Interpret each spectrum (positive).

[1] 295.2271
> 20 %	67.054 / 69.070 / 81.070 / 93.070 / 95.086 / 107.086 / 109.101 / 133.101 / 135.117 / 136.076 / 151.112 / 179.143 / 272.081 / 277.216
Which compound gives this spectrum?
Losses from the precursor: H2O to 277.216. Low-mass fragments fit 151.112 C10H15O+, 135.117 C10H15+, 133.101 C10H13+, 109.101 C8H13+, 107.086 C8H11+, 95.086 C7H11+, 93.070 C7H9+, 81.070 C6H9+, 69.070 C5H9+, 67.054 C5H7+. RT 89 s.

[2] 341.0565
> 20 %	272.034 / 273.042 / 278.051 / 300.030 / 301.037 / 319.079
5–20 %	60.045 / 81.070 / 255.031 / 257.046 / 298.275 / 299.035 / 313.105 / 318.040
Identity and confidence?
Likely iron adduct ion: FeC13H19NO6+. A better scan would help confirm this. RT 90 s.

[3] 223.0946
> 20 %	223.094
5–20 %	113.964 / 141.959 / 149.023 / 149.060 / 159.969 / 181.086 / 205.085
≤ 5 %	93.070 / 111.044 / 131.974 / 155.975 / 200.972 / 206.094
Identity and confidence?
Tentative composition C10H16NaO4+. Another ion of the same compound would help confirm this. RT 90 s.

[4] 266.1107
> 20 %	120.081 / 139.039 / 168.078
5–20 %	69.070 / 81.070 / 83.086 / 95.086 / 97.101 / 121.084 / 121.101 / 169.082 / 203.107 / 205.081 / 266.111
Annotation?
Low-mass fragments fit 139.039 C7H7O3+, 83.086 C6H11+, 81.070 C6H9+, 69.070 C5H9+. RT 90 s.

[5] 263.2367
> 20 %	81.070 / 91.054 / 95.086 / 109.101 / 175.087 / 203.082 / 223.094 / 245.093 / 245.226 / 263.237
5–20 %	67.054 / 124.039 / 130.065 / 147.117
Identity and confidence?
Composition C18H31O+; not identified further. RT 91 s.

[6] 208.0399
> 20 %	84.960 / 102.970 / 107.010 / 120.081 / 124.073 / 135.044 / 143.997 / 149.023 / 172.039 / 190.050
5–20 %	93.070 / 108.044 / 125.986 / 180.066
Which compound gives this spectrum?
Reads as inorganic or metal-containing ion. A better scan would help confirm this. RT 92 s.

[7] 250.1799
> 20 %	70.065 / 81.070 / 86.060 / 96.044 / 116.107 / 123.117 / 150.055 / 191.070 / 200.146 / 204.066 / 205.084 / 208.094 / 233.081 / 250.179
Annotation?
Composition C15H24NO2+; not identified further. RT 93 s.
Possible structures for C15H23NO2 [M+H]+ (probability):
0.18 1-(2,3-dihydro-1H-pyrrol-1-yl)-2-methyldec-8-ene-1,3-dione, CC=CCCCCC(=O)C(C)C(=O)N1C=CCC1
0.82 something else
Peaks:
250.179 = precursor
150.055 = C8H8NO2+
123.117 = C9H15+
116.107 = C6H14NO+
96.044 = C5H6NO+
86.060 = C4H8NO+
81.070 = C6H9+
70.065 = C4H8N+

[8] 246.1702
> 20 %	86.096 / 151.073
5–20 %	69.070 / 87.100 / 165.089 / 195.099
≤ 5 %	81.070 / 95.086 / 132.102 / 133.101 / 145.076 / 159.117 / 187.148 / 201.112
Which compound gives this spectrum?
Tentative composition C12H24NO4+. A better scan would help confirm this. RT 93 s.
Peaks:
69.070 = C5H9+

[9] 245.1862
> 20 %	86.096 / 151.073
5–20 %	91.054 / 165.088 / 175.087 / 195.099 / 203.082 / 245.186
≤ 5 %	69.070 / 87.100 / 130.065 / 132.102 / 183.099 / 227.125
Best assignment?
Tentatively H-Leu-Ile-OH, CCC(C)C(NC(=O)C(N)CC(C)C)C(=O)O or a related isomer (C12H24N2O3, [M+H]+). Class: Carboxylic acids and derivatives. RT 93 s.
Possible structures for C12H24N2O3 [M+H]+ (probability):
0.09 Isoleucylisoleucine, CCC(C)C(N)C(=O)NC(C(=O)O)C(C)CC
0.08 H-Leu-Ile-OH, CCC(C)C(NC(=O)C(N)CC(C)C)C(=O)O
0.07 Leucylleucine, CC(C)CC(N)C(=O)NC(CC(C)C)C(=O)O
0.05 H-Ile-Leu-OH, CCC(C)C(N)C(=O)NC(CC(C)C)C(=O)O
0.71 something else
Peaks:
245.186 = precursor
91.054 = C7H7+
86.096 = C5H12N+
69.070 = C5H9+

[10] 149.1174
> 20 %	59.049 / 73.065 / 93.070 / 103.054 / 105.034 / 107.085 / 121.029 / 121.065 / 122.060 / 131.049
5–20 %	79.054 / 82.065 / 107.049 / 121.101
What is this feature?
Likely formula C7H16O3 ([M+H]+, ion C7H17O3+). RT 94 s.

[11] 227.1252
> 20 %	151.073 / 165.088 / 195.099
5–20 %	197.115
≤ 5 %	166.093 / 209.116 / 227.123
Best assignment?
Tentative composition C8H15N6O2+. Another ion of the same compound would help confirm this. RT 94 s.
Peaks:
227.123 = precursor
197.115 = C7H13N6O+ (loss of CH2O)
195.099 = C7H11N6O+ (loss of CH4O)
165.088 = C6H9N6+ (loss of C2H6O2)

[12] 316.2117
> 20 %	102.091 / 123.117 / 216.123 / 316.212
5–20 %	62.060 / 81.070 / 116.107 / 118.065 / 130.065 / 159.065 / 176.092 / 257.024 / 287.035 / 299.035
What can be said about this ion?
Tentatively COC(=O)CCC(=O)OCCN1C(C)(C)CC(O)CC1(C)C or a related isomer (C16H29NO5, [M+H]+). RT 94 s.
Possible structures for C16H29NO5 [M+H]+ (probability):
0.16 COC(=O)CCC(=O)OCCN1C(C)(C)CC(O)CC1(C)C
0.06 C=C(CC(=O)OC)OOCCN1C(C)(C)CC(O)CC1(C)C
0.05 COC(=O)CCC(=O)OCCN1C(C)(C)CCC(O)C1(C)C
0.03 COC(=O)CCC(=O)OC1CC(C)(C)N(CCO)C(C)(C)C1 (in silico)
0.70 something else
Peaks:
316.212 = precursor
216.123 = C10H18NO4+
176.092 = C7H14NO4+
159.065 = C7H11O4+
130.065 = C9H8N+
123.117 = C9H15+
118.065 = C8H8N+
116.107 = C6H14NO+
102.091 = C5H12NO+
81.070 = C6H9+
62.060 = C2H8NO+

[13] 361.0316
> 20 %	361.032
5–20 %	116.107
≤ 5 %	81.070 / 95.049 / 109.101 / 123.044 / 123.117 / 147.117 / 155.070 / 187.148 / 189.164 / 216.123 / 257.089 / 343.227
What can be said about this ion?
Low-mass fragments fit 155.070 C8H11O3+, 147.117 C11H15+, 123.117 C9H15+, 123.044 C7H7O2+, 116.107 C6H14NO+, 109.101 C8H13+, 95.049 C6H7O+, 81.070 C6H9+. RT 95 s.

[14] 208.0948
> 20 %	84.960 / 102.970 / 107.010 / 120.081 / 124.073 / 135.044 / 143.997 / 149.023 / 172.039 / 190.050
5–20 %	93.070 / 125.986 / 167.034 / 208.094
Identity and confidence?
Tentative composition C9H15NNaO3+. Another ion of the same compound would help confirm this. Much of the strong signal is not assigned to this ion. RT 96 s.

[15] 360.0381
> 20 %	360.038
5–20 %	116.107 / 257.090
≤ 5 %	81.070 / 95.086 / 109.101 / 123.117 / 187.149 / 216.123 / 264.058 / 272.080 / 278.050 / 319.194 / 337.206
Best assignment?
Low-mass fragments fit 123.117 C9H15+, 116.107 C6H14NO+, 109.101 C8H13+, 95.086 C7H11+, 81.070 C6H9+. Tentative formulas, best first: C12H17ClNNaO6P+ (score 0.10, explains 63%). RT 96 s.

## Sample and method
Species: Alternaria
MS platform: Q Exactive
Preparation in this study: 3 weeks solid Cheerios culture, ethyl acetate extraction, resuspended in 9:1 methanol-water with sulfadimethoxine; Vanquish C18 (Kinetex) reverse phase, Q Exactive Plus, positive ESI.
Material: fungal culture extract
Method: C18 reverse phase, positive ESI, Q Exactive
Extract: ethyl acetate
Time: 3 weeks
Data set: Chemical and Genetic Fungal Diversity
